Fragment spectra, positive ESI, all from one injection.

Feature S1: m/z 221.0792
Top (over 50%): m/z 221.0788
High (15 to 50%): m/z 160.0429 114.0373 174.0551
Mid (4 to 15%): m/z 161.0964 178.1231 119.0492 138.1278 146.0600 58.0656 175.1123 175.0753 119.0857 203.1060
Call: Tentative composition C10H14NaO4+. A better scan would help confirm this. Observed at 106 s.

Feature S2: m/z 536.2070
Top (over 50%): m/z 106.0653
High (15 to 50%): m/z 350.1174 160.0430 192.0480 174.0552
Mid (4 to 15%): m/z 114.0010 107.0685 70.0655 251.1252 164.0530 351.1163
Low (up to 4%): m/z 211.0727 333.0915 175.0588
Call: Ion C25H34N3O8S+, likely [M+H]+ of C25H33N3O8S; structure open. (p = 0.73). Observed at 105 s.
Fragment ions: 70.0655 = C4H8N+; 106.0653 = C7H8N+; 114.0010 = C4H4NOS+; 160.0430 = C6H10NO2S+; 164.0530 = C9H10NS+; 174.0552 = C10H8NO2+; 192.0480 = C10H10NOS+; 251.1252 = C9H19N2O6+; 350.1174 = C16H20N3O4S+

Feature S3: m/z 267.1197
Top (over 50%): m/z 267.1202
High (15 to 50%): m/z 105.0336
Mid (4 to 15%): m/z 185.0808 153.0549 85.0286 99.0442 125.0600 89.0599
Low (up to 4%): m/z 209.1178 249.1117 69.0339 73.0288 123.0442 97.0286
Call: Tentative composition C12H20NaO5+. A better scan would help confirm this. (p = 0.69). Observed at 103 s.
Fragment ions: 69.0339 = C4H5O+; 73.0288 = C3H5O2+; 85.0286 = C4H5O2+; 89.0599 = C4H9O2+; 97.0286 = C5H5O2+; 99.0442 = C5H7O2+; 105.0336 = C7H5O+; 123.0442 = C7H7O2+; 125.0600 = C7H9O2+; 153.0549 = C8H9O3+; 185.0808 = C9H13O4+ (loss of C3H7NaO); 209.1178 = C12H17O3+ (loss of H3NaO2); 267.1202 = C12H20NaO5+ (precursor)

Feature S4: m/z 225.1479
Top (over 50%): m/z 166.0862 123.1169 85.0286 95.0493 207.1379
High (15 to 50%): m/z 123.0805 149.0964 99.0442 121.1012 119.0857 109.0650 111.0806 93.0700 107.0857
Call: Ion C13H21O3+, likely [M+H]+ of C13H20O3; structure open. (p = 0.88). Observed at 106 s.
Fragment ions: 85.0286 = C4H5O2+; 93.0700 = C7H9+; 95.0493 = C6H7O+; 99.0442 = C5H7O2+; 107.0857 = C8H11+; 109.0650 = C7H9O+; 111.0806 = C7H11O+; 119.0857 = C9H11+; 121.1012 = C9H13+; 123.0805 = C8H11O+; 123.1169 = C9H15+; 149.0964 = C10H13O+ (loss of C3H8O2); 207.1379 = C13H19O2+ (loss of H2O)

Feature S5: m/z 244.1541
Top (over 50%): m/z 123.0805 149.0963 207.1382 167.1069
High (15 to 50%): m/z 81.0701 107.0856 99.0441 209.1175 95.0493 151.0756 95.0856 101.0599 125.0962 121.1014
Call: Ion C12H22NO4+, likely [M+NH4]+ of C12H18O4; structure open. (p = 0.81). Observed at 107 s.
Fragment ions: 81.0701 = C6H9+; 95.0493 = C6H7O+; 95.0856 = C7H11+; 99.0441 = C5H7O2+; 101.0599 = C5H9O2+; 107.0856 = C8H11+; 121.1014 = C9H13+; 123.0805 = C8H11O+; 125.0962 = C8H13O+; 149.0963 = C10H13O+ (loss of C2H9NO3); 151.0756 = C9H11O2+ (loss of C3H11NO2); 167.1069 = C10H15O2+ (loss of C2H7NO2); 209.1175 = C12H17O3+ (loss of H2O + NH3)

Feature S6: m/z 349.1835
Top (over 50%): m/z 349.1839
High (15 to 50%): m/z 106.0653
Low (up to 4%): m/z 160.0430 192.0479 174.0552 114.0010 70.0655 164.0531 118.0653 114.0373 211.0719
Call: Ion formula C14H30NaO8+; adduct and structure open. This ion alone may not settle the call. Observed at 102 s.

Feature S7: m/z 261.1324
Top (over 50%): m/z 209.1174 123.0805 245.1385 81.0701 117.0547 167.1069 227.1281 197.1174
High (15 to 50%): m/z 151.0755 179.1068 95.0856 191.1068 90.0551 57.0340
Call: Tentative composition C12H21O6+. (p = 0.65). Observed at 105 s.
Fragment ions: 57.0340 = C3H5O+; 81.0701 = C6H9+; 95.0856 = C7H11+; 117.0547 = C5H9O3+; 123.0805 = C8H11O+; 151.0755 = C9H11O2+; 167.1069 = C10H15O2+ (loss of C2H6O4); 179.1068 = C11H15O2+ (loss of CH6O4); 197.1174 = C11H17O3+ (loss of CH2O2 + H2O)

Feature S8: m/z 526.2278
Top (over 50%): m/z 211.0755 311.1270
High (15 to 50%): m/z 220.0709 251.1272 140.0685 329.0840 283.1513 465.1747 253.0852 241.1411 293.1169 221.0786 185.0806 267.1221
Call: Tentative composition C25H36NO11+. A better scan would help confirm this. Observed at 107 s.

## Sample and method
Organism or sample type: Homo sapiens
Mass spectrometer: Q Exactive
Material: feces
Method: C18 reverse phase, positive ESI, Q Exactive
Time: day 1
Extract: ethanol-water (9:1)
Keywords: SEED, untargeted metabolomics, fecal
